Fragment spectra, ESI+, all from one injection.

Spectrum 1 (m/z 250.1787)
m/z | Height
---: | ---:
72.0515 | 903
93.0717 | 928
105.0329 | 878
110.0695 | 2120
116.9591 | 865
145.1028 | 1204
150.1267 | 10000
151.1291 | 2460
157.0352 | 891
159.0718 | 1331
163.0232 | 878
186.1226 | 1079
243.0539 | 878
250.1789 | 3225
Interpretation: Best ion formula, uncertain: C15H24NO2+. A better scan would help confirm this. Estimated probability 0.81. Retention 3.7 min.
Peak assignments: 250.1789: C15H24NO2+ precursor; 150.1267: C10H16N+; 105.0329: C7H5O+

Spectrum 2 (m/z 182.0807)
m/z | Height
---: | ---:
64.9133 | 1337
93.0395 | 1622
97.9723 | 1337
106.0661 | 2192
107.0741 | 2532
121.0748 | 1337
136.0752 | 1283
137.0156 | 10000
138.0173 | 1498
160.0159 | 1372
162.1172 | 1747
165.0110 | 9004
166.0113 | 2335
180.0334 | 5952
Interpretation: Best ion formula, uncertain: C9H12NO3+. Much of the strong signal is not assigned to this ion. Retention 3.7 min.

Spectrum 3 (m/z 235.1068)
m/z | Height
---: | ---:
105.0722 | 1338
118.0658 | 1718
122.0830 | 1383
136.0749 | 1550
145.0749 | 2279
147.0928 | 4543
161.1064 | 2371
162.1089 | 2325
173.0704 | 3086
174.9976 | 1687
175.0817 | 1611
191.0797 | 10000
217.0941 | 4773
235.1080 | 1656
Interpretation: Composition C12H15N2O3+; not identified further. A better scan would help confirm this. Retention 3.8 min.

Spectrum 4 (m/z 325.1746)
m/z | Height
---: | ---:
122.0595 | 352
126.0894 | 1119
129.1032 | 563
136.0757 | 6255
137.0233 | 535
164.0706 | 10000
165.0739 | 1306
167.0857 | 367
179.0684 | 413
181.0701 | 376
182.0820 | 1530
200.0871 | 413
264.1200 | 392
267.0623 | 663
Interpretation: Best ion formula, uncertain: C16H25N2O5+. This spectrum alone may not be enough to confirm it. Estimated probability 0.65. Retention 3.8 min.
Peak assignments: 164.0706: C9H10NO2+; 137.0233: C7H5O3+; 136.0757: C8H10NO+

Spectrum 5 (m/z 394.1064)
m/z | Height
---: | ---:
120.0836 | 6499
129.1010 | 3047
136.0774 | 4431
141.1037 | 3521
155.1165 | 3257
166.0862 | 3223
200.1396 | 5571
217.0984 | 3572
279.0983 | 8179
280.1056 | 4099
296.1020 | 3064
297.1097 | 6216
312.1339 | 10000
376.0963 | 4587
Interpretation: Best ion formula, uncertain: C17H20N3O6S+. Estimated probability 0.55. Retention 3.8 min.
Peak assignments: 376.0963: C17H18N3O5S+ (loss of H2O); 312.1339: C17H18N3O3+ (loss of H2O3S); 297.1097: C16H15N3O3+•; 296.1020: C16H14N3O3+ (loss of CH6O3S); 280.1056: C13H16N2O5+•; 279.0983: C16H13N3O2+•; 166.0862: C9H12NO2+; 155.1165: C8H15N2O+; 129.1010: C6H13N2O+; 120.0836: C5H14NS+
Chance of each structure for C17H19N3O6S [M+H]+: COc1cc2[nH]c(S(=O)(=O)Cc3ncc(CO)c(OC)c3C)nc2cc1O (in silico) 6%; COc1ccc2nc(S(=O)(=O)Cc3ncc(CO)c(OC)c3CO)[nH]c2c1 (in silico) 4%; none of these 90%

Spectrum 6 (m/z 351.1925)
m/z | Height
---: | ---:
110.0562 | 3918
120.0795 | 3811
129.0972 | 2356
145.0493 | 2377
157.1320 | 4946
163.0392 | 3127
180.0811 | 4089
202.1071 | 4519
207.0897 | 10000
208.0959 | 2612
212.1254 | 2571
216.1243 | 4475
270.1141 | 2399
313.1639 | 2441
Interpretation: Fragments with one fitting formula: 145.0493 C6H9O4+. Formula: undetermined. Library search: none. Retention 3.8 min.

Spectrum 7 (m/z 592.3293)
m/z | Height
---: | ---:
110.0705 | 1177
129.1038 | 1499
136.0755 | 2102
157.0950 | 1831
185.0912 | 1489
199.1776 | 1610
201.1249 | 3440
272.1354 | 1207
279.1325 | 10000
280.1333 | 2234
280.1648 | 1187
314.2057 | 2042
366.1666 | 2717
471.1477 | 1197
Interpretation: Fragments with one fitting formula: 136.0755 C8H10NO+, 110.0705 C5H8N3+. Formula: undetermined. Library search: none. Retention 3.9 min.

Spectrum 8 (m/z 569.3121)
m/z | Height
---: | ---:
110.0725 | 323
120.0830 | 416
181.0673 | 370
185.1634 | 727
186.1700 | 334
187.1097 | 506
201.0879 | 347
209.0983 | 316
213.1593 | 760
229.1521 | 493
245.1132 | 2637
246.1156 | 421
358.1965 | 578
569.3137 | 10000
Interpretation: Best ion formula, uncertain: C24H50NaO13+. This ion alone may not settle the call. Retention 3.9 min.

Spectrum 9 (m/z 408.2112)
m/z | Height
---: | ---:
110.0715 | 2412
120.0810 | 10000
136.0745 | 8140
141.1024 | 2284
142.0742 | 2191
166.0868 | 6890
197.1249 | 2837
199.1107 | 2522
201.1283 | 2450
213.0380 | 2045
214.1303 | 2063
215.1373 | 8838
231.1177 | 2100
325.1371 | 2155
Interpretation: Composition C20H30N3O6+; not identified further. A better scan would help confirm this. Retention 4.0 min.

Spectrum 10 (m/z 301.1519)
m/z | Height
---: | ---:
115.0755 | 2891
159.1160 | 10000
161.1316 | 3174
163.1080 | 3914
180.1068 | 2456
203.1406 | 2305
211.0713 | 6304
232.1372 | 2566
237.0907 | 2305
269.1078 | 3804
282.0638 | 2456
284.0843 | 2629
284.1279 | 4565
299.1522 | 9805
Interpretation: Best ion formula, uncertain: C15H22N2NaO3+. Retention 4.0 min.

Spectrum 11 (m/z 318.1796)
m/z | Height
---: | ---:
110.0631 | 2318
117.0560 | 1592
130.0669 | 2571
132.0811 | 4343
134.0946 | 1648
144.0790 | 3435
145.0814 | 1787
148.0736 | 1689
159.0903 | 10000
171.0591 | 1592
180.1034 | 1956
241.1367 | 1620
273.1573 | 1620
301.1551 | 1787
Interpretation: Best ion formula, uncertain: C17H24N3O3+. Retention 4.0 min.

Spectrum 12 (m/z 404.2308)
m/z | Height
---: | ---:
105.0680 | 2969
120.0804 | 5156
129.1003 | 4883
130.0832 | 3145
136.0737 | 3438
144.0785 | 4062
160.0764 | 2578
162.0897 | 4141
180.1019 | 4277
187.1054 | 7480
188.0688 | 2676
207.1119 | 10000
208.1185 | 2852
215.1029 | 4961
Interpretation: Fragments with one fitting formula: 120.0804 C8H10N+. Formula: undetermined. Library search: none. Retention 4.0 min.

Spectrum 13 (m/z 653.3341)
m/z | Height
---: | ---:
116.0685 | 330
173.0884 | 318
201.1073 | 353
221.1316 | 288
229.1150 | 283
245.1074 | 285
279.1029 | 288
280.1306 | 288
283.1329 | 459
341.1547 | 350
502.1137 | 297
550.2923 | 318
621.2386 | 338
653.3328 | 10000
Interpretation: Best ion formula, uncertain: C28H54NaO15+. This ion alone may not settle the call. Retention 4.0 min.

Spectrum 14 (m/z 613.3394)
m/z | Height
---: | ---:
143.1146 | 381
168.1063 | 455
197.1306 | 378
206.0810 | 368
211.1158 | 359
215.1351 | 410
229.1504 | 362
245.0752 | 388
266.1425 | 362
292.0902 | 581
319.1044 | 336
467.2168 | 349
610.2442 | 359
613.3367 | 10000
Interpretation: Best ion formula, uncertain: C26H54NaO14+. This ion alone may not settle the call. Retention 4.1 min.

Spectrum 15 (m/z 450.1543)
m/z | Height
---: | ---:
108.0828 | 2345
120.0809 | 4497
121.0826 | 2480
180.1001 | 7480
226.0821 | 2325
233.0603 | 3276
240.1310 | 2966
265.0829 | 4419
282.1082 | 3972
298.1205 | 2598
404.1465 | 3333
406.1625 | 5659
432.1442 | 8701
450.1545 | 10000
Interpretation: Best ion formula, uncertain: C25H24NO7+. Estimated probability 0.55. Retention 4.1 min.
Peak assignments: 450.1545: C25H24NO7+ precursor; 432.1442: C25H22NO6+ (loss of H2O); 406.1625: C24H24NO5+ (loss of CO2); 404.1465: C24H22NO5+ (loss of CH2O2); 298.1205: C21H16NO+; 282.1082: C14H18O6+•; 226.0821: C11H14O5+•; 120.0809: C8H10N+

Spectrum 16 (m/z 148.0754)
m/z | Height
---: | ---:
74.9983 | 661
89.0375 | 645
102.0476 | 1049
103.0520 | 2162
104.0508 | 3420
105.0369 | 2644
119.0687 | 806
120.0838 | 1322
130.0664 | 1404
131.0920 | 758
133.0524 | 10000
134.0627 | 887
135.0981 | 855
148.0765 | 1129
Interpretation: Composition C9H10NO+; not identified further. This ion alone may not settle the call. Retention 4.1 min.

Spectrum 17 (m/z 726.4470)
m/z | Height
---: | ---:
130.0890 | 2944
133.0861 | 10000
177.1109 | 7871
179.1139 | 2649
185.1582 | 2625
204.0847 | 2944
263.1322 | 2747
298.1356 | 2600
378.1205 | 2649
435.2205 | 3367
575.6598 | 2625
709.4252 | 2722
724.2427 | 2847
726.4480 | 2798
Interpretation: Best ion formula, uncertain: C31H68NO17+. A better scan would help confirm this. Retention 4.1 min.

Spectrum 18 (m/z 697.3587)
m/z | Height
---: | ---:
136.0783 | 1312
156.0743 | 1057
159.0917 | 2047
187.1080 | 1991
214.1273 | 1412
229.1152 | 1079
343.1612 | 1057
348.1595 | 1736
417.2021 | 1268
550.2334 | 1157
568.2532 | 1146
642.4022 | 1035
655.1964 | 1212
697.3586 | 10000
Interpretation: Best ion formula, uncertain: C30H58NaO16+. This ion alone may not settle the call. Retention 4.2 min.

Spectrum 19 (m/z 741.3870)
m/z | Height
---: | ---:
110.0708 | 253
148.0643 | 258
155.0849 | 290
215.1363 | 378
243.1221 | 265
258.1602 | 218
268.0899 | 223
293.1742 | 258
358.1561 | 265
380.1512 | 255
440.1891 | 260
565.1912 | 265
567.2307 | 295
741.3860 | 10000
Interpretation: Best ion formula, uncertain: C32H62NaO17+. This ion alone may not settle the call. Retention 4.3 min.

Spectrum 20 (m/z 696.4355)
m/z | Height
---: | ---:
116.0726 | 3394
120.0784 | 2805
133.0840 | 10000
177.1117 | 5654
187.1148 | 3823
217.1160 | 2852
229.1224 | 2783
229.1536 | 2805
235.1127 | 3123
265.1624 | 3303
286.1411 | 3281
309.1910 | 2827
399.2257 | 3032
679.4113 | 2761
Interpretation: Best ion formula, uncertain: C30H66NO16+. A better scan would help confirm this. Retention 4.3 min.

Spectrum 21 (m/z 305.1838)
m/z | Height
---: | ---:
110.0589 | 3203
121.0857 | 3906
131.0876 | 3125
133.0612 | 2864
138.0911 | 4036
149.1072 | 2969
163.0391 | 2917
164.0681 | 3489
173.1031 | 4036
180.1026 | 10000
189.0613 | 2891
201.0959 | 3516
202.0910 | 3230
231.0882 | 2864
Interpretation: Fragments with one fitting formula: 149.1072 C9H13N2+, 138.0911 C8H12NO+, 121.0857 C5H13O3+. Formula: undetermined. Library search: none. Retention 4.3 min.

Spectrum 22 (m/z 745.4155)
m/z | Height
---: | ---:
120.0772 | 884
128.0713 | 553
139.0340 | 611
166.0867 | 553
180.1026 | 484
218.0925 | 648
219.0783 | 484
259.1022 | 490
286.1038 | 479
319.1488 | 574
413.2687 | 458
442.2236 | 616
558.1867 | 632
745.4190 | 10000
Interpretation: Best ion formula, uncertain: C32H66NaO17+. This ion alone may not settle the call. Retention 4.4 min.

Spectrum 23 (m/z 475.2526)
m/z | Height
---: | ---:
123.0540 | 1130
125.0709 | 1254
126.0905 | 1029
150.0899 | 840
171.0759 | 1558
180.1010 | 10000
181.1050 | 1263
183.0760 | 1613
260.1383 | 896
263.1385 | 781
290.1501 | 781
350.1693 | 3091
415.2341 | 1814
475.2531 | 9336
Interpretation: Fragments with one fitting formula: 171.0759 C7H11N2O3+, 125.0709 C6H9N2O+. Formula: undetermined. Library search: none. Retention 4.5 min.

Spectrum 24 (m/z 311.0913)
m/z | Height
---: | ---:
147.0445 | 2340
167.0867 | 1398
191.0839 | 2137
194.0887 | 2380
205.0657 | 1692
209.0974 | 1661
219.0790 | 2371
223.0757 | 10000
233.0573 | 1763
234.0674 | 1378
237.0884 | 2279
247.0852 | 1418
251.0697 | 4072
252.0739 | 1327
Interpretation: Composition C18H15O5+; not identified further. Retention 4.6 min.

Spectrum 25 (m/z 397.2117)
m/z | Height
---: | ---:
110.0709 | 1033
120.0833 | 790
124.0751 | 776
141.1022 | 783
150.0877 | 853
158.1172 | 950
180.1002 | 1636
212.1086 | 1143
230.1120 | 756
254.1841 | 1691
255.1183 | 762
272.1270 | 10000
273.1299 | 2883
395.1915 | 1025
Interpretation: C23H29N2O4+; most likely C23H28N2O4 as [M+H]+. No structure assigned. Estimated probability 0.80. Retention 4.6 min.
Peak assignments: 272.1270: C16H18NO3+; 158.1172: C8H16NO2+; 141.1022: C7H13N2O+; 124.0751: C7H10NO+

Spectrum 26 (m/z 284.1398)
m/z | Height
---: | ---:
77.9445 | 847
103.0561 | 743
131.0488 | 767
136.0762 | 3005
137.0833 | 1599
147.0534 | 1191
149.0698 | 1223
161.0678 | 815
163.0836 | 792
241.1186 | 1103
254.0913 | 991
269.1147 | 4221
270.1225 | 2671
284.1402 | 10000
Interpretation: Best ion formula, uncertain: C16H18N3O2+. A better scan would help confirm this. Retention 4.6 min.

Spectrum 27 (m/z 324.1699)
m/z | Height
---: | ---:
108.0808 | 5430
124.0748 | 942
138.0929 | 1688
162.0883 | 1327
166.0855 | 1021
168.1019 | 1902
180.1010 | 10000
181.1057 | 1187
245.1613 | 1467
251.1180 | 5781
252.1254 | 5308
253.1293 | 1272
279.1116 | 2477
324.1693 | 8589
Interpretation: C19H22N3O2+; most likely C19H21N3O2 as [M+H]+. No structure assigned. Estimated probability 0.83. Retention 4.7 min.
Peak assignments: 324.1693: C19H22N3O2+ precursor; 279.1116: C17H15N2O2+ (loss of C2H7N); 252.1254: C16H16N2O+•; 251.1180: C16H15N2O+ (loss of C3H7NO); 180.1010: C10H14NO2+; 168.1019: C9H14NO2+; 166.0855: C9H12NO2+; 124.0748: C7H10NO+; 108.0808: C7H10N+

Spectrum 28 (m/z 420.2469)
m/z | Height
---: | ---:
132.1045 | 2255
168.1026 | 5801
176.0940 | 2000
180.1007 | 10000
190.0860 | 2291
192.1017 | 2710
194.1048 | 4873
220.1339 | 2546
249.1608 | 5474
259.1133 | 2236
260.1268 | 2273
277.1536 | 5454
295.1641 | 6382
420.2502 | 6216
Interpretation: Best ion formula, uncertain: C22H34N3O5+. A better scan would help confirm this. Estimated probability 0.67. Retention 4.7 min.
Peak assignments: 420.2502: C22H34N3O5+ precursor; 295.1641: C15H23N2O4+; 277.1536: C15H21N2O3+; 260.1268: C15H18NO3+; 194.1048: C10H14N2O2+•; 192.1017: C11H14NO2+; 190.0860: C11H12NO2+; 180.1007: C10H14NO2+; 176.0940: C10H12N2O+•

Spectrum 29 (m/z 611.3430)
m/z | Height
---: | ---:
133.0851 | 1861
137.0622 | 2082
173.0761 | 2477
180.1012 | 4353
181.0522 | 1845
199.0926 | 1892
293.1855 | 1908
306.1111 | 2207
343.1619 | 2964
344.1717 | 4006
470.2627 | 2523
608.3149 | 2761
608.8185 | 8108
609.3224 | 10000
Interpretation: Best ion formula, uncertain: C33H47N4O7+. This spectrum alone may not be enough to confirm it. Estimated probability 0.59. Retention 4.7 min.
Peak assignments: 470.2627: C26H36N3O5+; 344.1717: C19H24N2O4+•; 343.1619: C16H25NO7+•; 306.1111: C19H16NO3+; 293.1855: C16H25N2O3+; 199.0926: C5H15N2O6+; 181.0522: C12H7NO+•; 180.1012: C10H14NO2+

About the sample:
The study covers: Homo sapiens, Rattus norvegicus
Instrument: maXis
Preparation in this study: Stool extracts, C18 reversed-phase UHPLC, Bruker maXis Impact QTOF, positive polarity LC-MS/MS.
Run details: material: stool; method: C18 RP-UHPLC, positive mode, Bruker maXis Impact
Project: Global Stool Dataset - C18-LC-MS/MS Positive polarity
